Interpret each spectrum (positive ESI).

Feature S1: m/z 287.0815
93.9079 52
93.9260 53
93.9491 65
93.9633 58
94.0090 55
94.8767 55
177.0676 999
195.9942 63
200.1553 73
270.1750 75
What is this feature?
Best ion formula, uncertain: C9H21O6P2+. This scan alone may not settle the call. Estimated probability 0.70. Retention 546 s.
Chance of each structure for C9H20O6P2 [M+H]+: CCC1(COP(C)(=O)OC)COP(C)(=O)OC1, p=25%; not listed, p=75%
Annotated peaks: 177.0676 C7H14O3P+ loss of C2H7O3P

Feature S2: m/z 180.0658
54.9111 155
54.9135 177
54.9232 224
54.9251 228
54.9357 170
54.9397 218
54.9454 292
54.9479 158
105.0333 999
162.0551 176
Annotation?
[M+H]+ of C9H9NO3; a weak lead is Hippuric acid, O=C(O)CNC(=O)c1ccccc1 or something close to it. Some main peaks are unassigned, so the spectrum may be mixed. Retention 578 s.

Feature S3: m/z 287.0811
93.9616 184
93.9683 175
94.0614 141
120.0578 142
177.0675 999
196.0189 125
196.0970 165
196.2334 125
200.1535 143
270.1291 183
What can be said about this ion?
Best ion formula, uncertain: C9H21O6P2+. This scan alone may not settle the call. Some main peaks are unassigned, so the spectrum may be mixed. Retention 619 s.

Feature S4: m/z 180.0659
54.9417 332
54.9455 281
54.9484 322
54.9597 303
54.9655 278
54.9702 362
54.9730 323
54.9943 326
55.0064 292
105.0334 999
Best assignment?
[M+H]+ of C9H9NO3; a weak lead is Hippuric acid, O=C(O)CNC(=O)c1ccccc1 or something close to it. Some main peaks are unassigned, so the spectrum may be mixed. Retention 626 s.

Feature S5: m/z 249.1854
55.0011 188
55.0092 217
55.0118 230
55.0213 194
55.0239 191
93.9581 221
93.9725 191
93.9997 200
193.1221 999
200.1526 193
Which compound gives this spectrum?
Best ion formula, uncertain: C16H25O2+. This scan alone may not settle the call. Some main peaks are unassigned, so the spectrum may be mixed. Retention 641 s.

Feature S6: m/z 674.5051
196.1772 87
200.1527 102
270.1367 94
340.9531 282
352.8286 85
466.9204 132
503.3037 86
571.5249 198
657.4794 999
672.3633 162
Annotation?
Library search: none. Formula candidates: C37H69N3NaO6+ 0.97. Top candidate: [M+Na]+ of C37H69N3O6. Assuming C37H69N3NaO6+: main product ions: 657.4794 C37H66N2NaO6+, 196.1772 C9H23N3Na+. Precursor loses NH3 to 657.4794. Retention 663 s.

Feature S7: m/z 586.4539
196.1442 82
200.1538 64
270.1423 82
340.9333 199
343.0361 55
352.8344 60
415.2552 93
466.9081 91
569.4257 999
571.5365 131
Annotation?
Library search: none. Formula candidates: C33H61N3NaO4+ 0.15. Precursor loses NH3 to 569.4257. Retention 667 s.

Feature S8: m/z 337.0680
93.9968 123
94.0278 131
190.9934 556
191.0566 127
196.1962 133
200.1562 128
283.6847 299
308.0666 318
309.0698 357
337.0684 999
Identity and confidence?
Best ion formula, uncertain: C23H13OS+. This scan alone may not settle the call. Retention 673 s.

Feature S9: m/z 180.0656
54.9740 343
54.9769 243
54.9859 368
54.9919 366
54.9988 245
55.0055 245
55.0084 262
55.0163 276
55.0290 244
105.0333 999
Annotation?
[M+H]+ of C9H9NO3; a weak lead is Hippuric acid, O=C(O)CNC(=O)c1ccccc1 or something close to it. Some main peaks are unassigned, so the spectrum may be mixed. Retention 674 s.

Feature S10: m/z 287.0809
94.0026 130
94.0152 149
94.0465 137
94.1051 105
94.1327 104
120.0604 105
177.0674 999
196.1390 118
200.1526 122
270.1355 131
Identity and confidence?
Best ion formula, uncertain: C9H21O6P2+. This scan alone may not settle the call. Some main peaks are unassigned, so the spectrum may be mixed. Retention 683 s.

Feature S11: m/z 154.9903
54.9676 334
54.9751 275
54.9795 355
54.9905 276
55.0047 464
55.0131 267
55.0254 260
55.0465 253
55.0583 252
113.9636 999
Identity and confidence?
Likely inorganic or metal-containing ion. This scan alone may not settle the call. Estimated probability 0.72. Retention 684 s.

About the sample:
Mass spectrometer: LTQ Orbitrap
Run type: blank
Method: positive ionization, DDA, LTQ Orbitrap
Study: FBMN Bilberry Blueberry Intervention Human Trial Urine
